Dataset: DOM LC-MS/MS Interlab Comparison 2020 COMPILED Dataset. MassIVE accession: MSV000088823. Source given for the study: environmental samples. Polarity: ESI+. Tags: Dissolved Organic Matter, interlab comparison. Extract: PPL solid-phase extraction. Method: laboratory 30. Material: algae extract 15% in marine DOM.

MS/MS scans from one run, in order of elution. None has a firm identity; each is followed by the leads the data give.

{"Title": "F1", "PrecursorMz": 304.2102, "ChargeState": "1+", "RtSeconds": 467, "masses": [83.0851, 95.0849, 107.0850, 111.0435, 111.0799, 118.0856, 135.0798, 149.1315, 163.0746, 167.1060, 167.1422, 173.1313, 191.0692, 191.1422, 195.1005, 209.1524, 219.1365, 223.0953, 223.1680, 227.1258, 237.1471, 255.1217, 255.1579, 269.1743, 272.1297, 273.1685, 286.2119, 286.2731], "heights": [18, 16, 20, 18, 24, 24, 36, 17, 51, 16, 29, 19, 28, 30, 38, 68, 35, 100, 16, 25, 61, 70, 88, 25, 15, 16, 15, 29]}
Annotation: Precursor loses CH5N to 273.1685, H2O + NH3 to 269.1743. The ion is C15H30NO5+. This scan alone may not settle the call.

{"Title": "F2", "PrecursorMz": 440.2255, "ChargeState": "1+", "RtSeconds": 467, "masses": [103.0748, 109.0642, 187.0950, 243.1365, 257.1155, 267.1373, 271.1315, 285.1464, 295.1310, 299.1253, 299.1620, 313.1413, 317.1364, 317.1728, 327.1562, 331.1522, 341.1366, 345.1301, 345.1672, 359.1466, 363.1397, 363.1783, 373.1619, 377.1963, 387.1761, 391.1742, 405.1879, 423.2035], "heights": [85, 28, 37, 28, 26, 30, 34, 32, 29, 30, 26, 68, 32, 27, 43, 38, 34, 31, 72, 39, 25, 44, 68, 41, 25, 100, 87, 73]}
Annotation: Precursor loses H2O + NH3 to 405.1879. C22H34NO8+; most likely C22H30O8 as [M+NH4]+. No structure assigned.

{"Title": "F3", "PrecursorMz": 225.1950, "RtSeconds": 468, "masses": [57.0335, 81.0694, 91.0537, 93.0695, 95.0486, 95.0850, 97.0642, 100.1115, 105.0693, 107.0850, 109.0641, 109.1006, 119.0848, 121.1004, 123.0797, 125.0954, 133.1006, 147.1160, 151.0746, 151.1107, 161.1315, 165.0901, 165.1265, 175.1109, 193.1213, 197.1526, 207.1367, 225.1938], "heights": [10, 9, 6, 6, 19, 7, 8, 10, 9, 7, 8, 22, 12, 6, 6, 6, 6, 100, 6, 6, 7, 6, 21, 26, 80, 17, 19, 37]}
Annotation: Tentatively Dicyclohexylurea, O=C(NC1CCCCC1)NC1CCCCC1 or a related isomer (C13H24N2O, [M+H]+). This scan alone may not settle the call.
Structure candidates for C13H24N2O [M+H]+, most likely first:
Dicyclohexylurea, O=C(NC1CCCCC1)NC1CCCCC1: 0.45
other: 0.55

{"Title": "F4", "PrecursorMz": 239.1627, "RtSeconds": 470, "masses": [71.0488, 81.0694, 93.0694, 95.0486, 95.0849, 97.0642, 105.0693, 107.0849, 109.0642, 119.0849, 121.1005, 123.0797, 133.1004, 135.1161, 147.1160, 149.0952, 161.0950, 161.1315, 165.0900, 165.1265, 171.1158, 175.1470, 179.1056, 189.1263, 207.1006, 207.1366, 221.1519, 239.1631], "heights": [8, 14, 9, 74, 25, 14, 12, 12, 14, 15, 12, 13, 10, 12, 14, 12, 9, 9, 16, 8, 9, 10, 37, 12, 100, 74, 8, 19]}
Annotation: Precursor loses CH4O to 207.1366. C14H23O3+; most likely C14H22O3 as [M+H]+. No structure assigned.

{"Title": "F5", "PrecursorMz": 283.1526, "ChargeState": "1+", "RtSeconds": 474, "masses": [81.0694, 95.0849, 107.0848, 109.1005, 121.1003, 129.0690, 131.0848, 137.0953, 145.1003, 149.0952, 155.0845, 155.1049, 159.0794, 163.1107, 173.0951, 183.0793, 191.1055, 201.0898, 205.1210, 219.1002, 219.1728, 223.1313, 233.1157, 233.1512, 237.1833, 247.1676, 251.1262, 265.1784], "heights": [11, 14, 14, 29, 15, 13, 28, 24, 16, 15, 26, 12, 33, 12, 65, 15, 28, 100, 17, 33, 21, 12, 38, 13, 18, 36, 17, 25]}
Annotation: Precursor loses CH4O to 251.1262, C2H4O2 to 223.1313, C6H10O4 to 137.0953, C6H10O5 to 121.1003. Peaks explained: 233.1157 C14H17O3+, 219.1002 C13H15O3+, 201.0898 C13H13O2+, 173.0951 C12H13O+. C15H23O5+; most likely C15H22O5 as [M+H]+. No structure assigned.

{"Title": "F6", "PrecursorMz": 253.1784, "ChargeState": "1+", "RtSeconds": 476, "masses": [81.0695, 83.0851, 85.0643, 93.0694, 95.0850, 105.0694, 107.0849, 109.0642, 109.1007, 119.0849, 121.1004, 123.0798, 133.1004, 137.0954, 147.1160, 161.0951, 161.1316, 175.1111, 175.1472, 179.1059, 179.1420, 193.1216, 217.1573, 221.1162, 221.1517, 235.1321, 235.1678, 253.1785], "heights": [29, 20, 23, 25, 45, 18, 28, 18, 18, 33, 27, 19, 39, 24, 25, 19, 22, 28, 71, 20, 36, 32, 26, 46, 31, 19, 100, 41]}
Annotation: Precursor loses H2O to 235.1678, CH4O to 221.1517, 2 H2O to 217.1573. C15H25O3+; most likely C15H24O3 as [M+H]+. No structure assigned.

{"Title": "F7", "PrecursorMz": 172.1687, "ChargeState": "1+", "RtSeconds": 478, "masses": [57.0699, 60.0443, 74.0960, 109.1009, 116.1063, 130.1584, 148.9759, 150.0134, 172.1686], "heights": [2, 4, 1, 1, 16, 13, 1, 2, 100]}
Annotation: Precursor loses C2H2O to 130.1584, C4H8 to 116.1063. Main product ions: 130.1584 C8H20N+, 116.1063 C6H14NO+, 109.1009 C8H13+, 74.0960 C4H12N+, 60.0443 C2H6NO+, 57.0699 C4H9+. [M+H]+ of C10H21NO, probably N,N-Dibutylacetamide, CCCCN(CCCC)C(C)=O.
Structure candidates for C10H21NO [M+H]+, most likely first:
N,N-Dibutylacetamide, CCCCN(CCCC)C(C)=O: 0.71
other: 0.29

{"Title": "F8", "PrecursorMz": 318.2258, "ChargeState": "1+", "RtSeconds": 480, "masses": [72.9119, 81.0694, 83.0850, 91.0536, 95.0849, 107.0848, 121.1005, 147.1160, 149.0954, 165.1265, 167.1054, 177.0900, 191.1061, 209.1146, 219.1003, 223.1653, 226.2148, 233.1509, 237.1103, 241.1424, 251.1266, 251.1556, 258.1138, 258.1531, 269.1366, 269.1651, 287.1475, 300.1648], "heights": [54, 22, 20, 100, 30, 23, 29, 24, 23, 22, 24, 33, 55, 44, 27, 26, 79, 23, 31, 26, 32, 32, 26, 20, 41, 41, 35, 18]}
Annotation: The ion is C16H32NO5+. This scan alone may not settle the call.
